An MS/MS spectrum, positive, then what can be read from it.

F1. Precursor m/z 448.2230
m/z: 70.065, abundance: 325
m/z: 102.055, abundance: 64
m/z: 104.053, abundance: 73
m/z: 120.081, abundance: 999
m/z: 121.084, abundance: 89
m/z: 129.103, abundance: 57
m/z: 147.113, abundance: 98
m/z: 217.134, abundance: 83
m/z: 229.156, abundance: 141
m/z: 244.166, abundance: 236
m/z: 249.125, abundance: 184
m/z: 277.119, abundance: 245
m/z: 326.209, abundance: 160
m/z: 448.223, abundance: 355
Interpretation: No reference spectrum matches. Tentative formulas, best first: C26H30N3O4+ (score 0.30, explains 93%). Small ions: 129.103 C6H13N2O+, 102.055 C4H8NO2+, 70.065 C4H8N+. It comes off at 327 s.

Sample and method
Organism: Burkholderia
Mass spectrometer: impact
Run details: strain: Burkholderia ambifaria H14274; extract: solid-phase extraction; treatment: untreated control; medium: LB
Project: Burkholderia trimethoprim LB
Repository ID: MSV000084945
